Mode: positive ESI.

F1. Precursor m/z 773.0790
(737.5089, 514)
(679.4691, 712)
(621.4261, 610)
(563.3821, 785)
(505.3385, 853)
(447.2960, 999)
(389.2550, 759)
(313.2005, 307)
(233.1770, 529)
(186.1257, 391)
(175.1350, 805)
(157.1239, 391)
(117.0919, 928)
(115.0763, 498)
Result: By mass alone: 157.1239 C9H17O2+. No confident formula. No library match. Elutes at 9.7 min.

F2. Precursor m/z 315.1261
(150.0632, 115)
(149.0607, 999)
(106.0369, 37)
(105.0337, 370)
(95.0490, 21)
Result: [M+H]+ of C18H18O5; probably Diethylene glycol dibenzoate, O=C(OCCOCCOC(=O)c1ccccc1)c1ccccc1 or a near isomer. Estimated probability 0.89. Elutes at 9.7 min.
Annotated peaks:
105.0337 C7H5O+
149.0607 C9H9O2+
Ranked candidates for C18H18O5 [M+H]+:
Diethylene glycol dibenzoate, O=C(OCCOCCOC(=O)c1ccccc1)c1ccccc1 (45%)
something else (55%)

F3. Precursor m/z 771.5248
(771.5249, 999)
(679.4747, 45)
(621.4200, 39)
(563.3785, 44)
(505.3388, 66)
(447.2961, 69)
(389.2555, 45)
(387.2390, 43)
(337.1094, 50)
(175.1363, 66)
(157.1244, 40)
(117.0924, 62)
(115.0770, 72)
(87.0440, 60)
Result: By mass alone: 115.0770 C6H11O2+, 87.0440 C4H7O2+. No confident formula. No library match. Elutes at 9.7 min.

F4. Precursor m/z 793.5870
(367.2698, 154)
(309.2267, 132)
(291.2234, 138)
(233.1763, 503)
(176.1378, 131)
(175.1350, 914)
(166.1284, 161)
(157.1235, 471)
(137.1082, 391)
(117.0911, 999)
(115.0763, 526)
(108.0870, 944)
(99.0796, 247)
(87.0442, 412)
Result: By mass alone: 137.1082 C8H13N2+, 87.0442 C4H7O2+. No confident formula. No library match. Elutes at 9.8 min.

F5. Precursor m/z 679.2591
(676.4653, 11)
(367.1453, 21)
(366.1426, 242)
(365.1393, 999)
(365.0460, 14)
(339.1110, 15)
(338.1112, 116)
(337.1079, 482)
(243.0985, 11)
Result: Candidate ion formulas, none certain: C33H43O15+, score 0.52; C31H44NaO15+, score 0.10. The first would be C33H42O15 as [M+H]+. Assuming C33H43O15+: fragments: 365.1393 C22H21O5+, 337.1079 C20H17O5+. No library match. Elutes at 9.9 min.

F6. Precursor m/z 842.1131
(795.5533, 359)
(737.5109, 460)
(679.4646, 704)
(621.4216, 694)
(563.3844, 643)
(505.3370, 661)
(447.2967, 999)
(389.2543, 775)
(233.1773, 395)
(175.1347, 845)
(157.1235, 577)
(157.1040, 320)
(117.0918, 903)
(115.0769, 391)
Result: By mass alone: 115.0769 C6H11O2+. No confident formula. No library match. Elutes at 10.1 min.

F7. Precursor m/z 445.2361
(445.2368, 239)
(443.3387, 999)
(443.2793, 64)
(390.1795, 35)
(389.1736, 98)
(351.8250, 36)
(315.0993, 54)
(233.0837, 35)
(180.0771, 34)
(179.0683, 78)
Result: Best ion formula, uncertain: C20H39NaO7P+. This scan alone may not settle the call. Some main peaks are unassigned, so the spectrum may be mixed. Elutes at 10.1 min.

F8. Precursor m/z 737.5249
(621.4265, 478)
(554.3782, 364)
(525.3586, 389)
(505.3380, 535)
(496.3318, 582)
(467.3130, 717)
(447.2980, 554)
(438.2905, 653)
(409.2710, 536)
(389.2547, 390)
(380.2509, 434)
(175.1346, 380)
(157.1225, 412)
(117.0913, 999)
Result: A weak lead: SM 36:6;O3, C41H73N2O7P, [M+H]+. This scan alone may not settle the call. Estimated probability 0.67. Elutes at 10.2 min.
Annotated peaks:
117.0913 C6H13O2+
157.1225 C9H17O2+
505.3380 C25H50N2O6P+
621.4265 C36H62O6P+

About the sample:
Organism: Homo sapiens
Mass spectrometer: maXis
Study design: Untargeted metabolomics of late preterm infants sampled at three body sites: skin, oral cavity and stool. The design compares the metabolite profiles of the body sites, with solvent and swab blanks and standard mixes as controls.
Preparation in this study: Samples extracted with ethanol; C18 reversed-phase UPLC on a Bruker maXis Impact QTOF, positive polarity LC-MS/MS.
Clinical group: healthy late preterm infant
Material: oral cavity swab
Method: C18 RP-UPLC maXis Impact positive mode
Keywords: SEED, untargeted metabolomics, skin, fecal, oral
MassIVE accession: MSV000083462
